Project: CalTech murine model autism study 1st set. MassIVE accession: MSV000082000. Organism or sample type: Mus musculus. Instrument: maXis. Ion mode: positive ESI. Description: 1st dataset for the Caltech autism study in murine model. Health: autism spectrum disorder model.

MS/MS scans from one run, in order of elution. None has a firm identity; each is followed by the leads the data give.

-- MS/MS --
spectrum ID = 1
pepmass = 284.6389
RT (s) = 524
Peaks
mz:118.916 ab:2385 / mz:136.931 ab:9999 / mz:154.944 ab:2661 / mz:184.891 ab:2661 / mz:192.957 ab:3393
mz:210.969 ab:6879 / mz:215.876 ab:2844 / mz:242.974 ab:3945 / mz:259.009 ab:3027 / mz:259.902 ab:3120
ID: Reads as inorganic or metal-containing ion.

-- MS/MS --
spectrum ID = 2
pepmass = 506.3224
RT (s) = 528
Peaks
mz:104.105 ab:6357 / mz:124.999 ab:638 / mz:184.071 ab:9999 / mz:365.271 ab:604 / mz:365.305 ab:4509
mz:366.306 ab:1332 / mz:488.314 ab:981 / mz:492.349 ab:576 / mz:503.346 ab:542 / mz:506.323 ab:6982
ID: Ion formula C25H49NO7P+; adduct and structure open. Class: Glycerophospholipids. A better scan would help confirm this.
Peak assignments: m/z 104.105 C5H14NO+; m/z 124.999 C2H6O4P+; m/z 184.071 C5H15NO4P+; m/z 506.323 precursor

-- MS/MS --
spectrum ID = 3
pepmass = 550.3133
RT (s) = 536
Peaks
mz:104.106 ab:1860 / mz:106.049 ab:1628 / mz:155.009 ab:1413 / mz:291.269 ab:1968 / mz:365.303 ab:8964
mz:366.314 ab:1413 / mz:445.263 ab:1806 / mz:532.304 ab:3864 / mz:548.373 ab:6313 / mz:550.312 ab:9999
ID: Probably LPS 20:2, C26H48NO9P, as [M+H]+.

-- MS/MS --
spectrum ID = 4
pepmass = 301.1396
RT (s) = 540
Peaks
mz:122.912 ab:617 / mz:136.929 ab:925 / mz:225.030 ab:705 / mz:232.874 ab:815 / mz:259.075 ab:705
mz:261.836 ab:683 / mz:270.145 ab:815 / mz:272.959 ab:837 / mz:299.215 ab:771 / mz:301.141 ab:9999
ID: Ion formula C16H22NaO4+; adduct and structure open. This ion alone may not settle the call.

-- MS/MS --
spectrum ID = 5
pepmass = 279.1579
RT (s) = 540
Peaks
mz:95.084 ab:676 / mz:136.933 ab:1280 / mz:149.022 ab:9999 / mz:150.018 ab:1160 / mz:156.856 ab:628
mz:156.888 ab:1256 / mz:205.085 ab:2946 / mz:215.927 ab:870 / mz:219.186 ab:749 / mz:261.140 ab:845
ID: [M+H]+ of C16H22O4; a weak lead is Dibutyl phthalate, CCCCOC(=O)c1ccccc1C(=O)OCCCC or something close to it.
Candidates for C16H22O4 [M+H]+, with the chance of each: Dibutyl phthalate, CCCCOC(=O)c1ccccc1C(=O)OCCCC (0.33); Butyl isobutyl phthalate, CCCCOC(=O)c1ccccc1C(=O)OCC(C)C (0.14); Diisobutyl phthalate, CC(C)COC(=O)c1ccccc1C(=O)OCC(C)C (0.05); Octyl hydrogen phthalate, CCCCCCCCOC(=O)c1ccccc1C(=O)O (0.04); not listed (0.44)
Peak assignments: m/z 149.022 C8H5O3+ loss of C8H18O; m/z 205.085 C12H13O3+ loss of C4H10O

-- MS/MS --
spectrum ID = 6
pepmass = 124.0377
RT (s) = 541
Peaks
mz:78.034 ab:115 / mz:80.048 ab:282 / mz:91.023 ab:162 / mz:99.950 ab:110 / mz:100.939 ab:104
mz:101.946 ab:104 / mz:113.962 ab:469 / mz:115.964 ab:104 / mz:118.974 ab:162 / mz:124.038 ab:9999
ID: Mass differences fit CO2 to 80.048. Formula: undetermined. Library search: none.

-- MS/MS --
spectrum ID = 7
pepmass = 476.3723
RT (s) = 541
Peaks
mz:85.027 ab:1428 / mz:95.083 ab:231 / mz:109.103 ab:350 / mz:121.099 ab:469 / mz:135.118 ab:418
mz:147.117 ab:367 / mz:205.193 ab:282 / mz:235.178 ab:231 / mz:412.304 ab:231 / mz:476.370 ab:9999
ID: Ion formula probably C29H50NO4+.

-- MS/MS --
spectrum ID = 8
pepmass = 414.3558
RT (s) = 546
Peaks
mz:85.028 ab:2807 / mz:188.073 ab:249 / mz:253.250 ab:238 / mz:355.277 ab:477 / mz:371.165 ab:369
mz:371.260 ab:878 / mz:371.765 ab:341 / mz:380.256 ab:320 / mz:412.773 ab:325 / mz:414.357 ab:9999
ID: Ion formula probably C24H48NO4+. Class: Fatty Acyls.
Peak assignments: m/z 85.028 C4H5O2+; m/z 253.250 C17H33O+ loss of C7H15NO3; m/z 414.357 precursor

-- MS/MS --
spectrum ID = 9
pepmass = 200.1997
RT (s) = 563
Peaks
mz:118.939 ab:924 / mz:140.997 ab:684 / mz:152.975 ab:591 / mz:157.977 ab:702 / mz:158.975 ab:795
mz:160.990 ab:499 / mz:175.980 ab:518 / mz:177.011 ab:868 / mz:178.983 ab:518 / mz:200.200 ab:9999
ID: Ion formula probably C12H26NO+. A better scan would help confirm this.

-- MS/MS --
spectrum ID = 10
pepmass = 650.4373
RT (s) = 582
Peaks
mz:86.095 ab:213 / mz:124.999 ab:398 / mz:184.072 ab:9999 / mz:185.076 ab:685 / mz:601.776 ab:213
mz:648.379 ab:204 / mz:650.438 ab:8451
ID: Probably PC 25:1;O, C33H64NO9P, as [M+H]+. A better scan would help confirm this.
Peak assignments: m/z 184.072 C5H15NO4P+; m/z 650.438 precursor

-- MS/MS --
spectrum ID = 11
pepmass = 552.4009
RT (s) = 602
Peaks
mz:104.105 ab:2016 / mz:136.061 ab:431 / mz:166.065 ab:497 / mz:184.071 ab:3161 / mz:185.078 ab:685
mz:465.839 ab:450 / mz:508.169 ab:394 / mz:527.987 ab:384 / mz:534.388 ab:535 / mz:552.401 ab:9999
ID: Tentatively the lipid LPC 20:0 (C28H58NO7P, [M+H]+).

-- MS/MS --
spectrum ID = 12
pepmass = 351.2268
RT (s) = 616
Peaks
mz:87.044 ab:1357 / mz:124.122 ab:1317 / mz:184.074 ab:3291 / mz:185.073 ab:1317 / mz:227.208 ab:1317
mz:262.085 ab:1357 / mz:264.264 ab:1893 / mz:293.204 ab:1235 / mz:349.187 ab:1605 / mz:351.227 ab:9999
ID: Formula: undetermined. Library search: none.

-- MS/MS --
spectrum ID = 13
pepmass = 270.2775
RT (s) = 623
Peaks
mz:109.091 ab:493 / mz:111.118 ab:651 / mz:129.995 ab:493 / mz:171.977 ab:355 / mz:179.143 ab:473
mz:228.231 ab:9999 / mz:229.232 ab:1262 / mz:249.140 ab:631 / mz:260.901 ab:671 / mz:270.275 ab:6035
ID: Mass differences fit C3H6 to 228.231. Ranked ion formulas (unconfirmed): C17H36NO+, score 0.09. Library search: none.

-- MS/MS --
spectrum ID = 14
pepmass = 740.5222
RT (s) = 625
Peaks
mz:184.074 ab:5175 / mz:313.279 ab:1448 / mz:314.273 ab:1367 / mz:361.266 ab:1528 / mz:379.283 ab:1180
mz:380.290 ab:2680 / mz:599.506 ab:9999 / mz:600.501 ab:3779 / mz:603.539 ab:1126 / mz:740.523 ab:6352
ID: Ion formula probably C41H75NO8P+. Class: Glycerophospholipids.
Peak assignments: m/z 184.074 C12H10NO+; m/z 379.283 C23H39O4+; m/z 380.290 C19H43NO4P+; m/z 740.523 precursor

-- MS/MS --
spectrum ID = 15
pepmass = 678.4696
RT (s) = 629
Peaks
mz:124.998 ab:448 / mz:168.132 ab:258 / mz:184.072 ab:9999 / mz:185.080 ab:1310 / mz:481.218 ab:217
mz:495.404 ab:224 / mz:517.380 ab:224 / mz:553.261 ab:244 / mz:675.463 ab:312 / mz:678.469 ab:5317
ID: Ion C35H69NO9P+, likely [M+H]+ of C35H68NO9P; structure open.
Peak assignments: m/z 184.072 C5H15NO4P+; m/z 185.080 C9H13O4+; m/z 678.469 precursor
